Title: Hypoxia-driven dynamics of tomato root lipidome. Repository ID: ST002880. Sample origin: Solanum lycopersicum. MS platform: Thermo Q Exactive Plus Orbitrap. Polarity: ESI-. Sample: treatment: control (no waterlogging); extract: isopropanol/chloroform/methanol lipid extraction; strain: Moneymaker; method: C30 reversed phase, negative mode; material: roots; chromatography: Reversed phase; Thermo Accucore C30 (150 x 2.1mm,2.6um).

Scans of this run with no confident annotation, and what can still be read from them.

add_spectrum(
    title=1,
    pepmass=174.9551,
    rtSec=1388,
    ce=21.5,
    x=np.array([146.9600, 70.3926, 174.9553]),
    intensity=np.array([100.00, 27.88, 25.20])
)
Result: Likely inorganic or metal-containing ion. This scan alone may not settle the call.

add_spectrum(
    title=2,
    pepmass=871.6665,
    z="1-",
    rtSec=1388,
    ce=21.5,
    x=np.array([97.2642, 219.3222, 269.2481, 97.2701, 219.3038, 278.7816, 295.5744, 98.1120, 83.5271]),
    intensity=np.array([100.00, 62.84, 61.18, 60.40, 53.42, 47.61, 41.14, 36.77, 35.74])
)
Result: Tentative composition C53H91O9-. Some main peaks are unassigned, so the spectrum may be mixed.

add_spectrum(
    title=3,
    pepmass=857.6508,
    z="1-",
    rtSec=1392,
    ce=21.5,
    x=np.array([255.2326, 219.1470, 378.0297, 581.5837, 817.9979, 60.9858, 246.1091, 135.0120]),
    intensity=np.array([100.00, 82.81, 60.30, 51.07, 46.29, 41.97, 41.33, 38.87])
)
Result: Tentative composition C52H89O9-. This scan alone may not settle the call.

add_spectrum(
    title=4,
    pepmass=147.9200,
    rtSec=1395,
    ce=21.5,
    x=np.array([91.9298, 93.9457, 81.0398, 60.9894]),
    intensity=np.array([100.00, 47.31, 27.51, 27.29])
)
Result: Likely inorganic or metal-containing ion.

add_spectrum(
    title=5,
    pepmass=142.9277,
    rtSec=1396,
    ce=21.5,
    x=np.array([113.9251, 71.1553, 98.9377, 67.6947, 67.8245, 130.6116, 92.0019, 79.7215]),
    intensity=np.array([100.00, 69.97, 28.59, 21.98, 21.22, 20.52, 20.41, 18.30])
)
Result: Likely inorganic or metal-containing ion. This scan alone may not settle the call.

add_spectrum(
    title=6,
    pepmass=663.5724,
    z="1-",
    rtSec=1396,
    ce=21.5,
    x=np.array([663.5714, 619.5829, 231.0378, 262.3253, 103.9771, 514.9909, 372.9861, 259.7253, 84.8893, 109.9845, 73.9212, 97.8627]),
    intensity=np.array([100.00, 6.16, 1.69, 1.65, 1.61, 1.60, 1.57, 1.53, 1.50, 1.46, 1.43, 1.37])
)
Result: Likely inorganic or metal-containing ion.

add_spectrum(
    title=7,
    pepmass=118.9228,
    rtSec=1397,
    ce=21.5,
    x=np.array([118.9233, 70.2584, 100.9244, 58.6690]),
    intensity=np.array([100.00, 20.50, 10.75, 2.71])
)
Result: Likely inorganic or metal-containing ion. This scan alone may not settle the call. The spectrum may be mixed.

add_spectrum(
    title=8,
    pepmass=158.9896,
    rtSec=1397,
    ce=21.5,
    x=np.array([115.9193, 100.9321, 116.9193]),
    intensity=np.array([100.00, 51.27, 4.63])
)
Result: Likely inorganic or metal-containing ion. The spectrum may be mixed.

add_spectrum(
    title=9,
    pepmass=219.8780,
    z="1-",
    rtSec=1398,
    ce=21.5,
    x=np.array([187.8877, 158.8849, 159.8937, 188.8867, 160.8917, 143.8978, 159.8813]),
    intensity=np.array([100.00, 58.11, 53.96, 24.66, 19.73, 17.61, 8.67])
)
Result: Likely inorganic or metal-containing ion.

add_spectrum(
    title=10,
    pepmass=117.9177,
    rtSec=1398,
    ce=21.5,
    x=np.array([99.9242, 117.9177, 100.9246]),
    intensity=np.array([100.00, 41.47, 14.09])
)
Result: Likely inorganic or metal-containing ion. This scan alone may not settle the call. The spectrum may be mixed.

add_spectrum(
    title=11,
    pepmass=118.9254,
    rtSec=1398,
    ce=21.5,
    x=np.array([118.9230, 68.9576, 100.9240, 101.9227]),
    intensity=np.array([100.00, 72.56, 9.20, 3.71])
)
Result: Likely inorganic or metal-containing ion. The spectrum may be mixed.

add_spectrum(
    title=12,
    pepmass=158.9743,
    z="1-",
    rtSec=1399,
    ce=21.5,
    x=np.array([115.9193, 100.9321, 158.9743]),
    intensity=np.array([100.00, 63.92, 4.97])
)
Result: Likely inorganic or metal-containing ion.

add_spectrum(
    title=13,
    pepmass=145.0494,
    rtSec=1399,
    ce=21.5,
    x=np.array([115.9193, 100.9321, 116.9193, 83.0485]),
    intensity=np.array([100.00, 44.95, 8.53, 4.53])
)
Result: Likely inorganic or metal-containing ion. The spectrum may be mixed.

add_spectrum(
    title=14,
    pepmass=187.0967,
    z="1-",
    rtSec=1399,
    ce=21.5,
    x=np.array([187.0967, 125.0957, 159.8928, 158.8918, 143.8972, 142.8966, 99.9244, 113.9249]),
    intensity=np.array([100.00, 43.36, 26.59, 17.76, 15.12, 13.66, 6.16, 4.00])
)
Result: Likely inorganic or metal-containing ion. This scan alone may not settle the call.

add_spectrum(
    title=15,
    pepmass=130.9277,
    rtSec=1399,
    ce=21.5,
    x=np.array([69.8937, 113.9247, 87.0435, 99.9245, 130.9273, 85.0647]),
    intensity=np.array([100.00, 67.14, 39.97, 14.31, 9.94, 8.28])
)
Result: Likely inorganic or metal-containing ion. The spectrum may be mixed.

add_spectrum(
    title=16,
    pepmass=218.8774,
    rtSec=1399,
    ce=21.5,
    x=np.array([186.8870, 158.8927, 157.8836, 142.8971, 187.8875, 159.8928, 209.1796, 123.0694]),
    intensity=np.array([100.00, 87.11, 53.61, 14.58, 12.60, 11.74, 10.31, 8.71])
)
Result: Likely inorganic or metal-containing ion.

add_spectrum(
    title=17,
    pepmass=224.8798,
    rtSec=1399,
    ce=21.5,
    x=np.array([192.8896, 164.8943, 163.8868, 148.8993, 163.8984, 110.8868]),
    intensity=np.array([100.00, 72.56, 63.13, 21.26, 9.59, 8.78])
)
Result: Likely inorganic or metal-containing ion.

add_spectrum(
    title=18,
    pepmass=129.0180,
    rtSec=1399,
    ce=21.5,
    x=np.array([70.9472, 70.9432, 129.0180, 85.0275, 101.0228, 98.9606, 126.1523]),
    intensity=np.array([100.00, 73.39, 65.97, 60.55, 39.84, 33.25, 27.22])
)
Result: Likely inorganic or metal-containing ion. This scan alone may not settle the call. The spectrum may be mixed.

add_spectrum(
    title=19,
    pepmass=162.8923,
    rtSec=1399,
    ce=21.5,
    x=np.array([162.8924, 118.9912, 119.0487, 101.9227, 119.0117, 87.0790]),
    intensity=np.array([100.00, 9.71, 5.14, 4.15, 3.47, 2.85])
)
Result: Likely inorganic or metal-containing ion. This scan alone may not settle the call.

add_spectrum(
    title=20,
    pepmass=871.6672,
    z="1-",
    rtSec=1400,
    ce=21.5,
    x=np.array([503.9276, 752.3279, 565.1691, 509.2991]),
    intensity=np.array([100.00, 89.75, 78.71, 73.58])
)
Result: Tentative composition C53H91O9-. This scan alone may not settle the call. Some main peaks are unassigned, so the spectrum may be mixed.

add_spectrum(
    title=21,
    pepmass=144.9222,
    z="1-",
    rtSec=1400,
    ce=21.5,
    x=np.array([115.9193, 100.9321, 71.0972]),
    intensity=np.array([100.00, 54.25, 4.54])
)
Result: Likely inorganic or metal-containing ion.

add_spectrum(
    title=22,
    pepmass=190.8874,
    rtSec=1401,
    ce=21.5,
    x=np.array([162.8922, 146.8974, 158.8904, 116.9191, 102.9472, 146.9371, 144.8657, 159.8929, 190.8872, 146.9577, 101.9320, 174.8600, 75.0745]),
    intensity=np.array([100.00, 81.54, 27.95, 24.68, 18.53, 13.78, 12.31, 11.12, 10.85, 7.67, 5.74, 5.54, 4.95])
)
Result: Likely inorganic or metal-containing ion. The spectrum may be mixed.

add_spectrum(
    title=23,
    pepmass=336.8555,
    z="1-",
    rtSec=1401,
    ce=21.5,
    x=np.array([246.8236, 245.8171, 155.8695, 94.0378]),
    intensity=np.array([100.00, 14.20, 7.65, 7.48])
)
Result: Likely inorganic or metal-containing ion.

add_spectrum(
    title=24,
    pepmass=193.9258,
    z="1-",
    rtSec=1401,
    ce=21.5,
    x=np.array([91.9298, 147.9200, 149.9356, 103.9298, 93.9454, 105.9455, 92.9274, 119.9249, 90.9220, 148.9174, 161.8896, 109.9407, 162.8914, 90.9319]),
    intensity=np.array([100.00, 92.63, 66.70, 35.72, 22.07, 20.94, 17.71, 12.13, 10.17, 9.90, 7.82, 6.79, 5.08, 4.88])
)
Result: Likely inorganic or metal-containing ion.

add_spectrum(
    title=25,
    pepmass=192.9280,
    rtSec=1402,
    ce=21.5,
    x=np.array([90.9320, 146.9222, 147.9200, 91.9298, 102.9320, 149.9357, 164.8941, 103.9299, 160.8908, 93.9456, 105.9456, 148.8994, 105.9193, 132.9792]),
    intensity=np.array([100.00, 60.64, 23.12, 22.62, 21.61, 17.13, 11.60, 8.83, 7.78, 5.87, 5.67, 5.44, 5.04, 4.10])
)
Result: Likely inorganic or metal-containing ion.

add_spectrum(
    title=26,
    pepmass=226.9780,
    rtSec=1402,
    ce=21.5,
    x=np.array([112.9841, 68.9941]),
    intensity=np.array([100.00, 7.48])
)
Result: Likely inorganic or metal-containing ion. This scan alone may not settle the call.

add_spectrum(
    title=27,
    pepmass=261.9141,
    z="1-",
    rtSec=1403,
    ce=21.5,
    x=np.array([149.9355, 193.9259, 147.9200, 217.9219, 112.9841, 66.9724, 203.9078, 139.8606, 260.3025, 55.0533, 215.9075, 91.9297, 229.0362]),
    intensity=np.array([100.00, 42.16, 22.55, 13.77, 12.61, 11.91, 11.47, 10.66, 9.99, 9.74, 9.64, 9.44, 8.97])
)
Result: Likely inorganic or metal-containing ion.

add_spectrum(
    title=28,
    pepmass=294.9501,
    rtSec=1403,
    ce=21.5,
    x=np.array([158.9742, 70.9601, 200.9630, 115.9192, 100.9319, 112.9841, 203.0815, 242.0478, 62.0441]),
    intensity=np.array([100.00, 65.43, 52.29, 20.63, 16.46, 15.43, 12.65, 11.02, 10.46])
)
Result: Likely inorganic or metal-containing ion.

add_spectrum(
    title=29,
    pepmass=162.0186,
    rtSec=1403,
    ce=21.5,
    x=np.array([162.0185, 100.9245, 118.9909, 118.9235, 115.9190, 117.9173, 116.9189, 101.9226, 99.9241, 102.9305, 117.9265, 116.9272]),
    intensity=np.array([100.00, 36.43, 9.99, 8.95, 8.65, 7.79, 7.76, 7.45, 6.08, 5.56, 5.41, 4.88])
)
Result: Likely inorganic or metal-containing ion. The spectrum may be mixed.
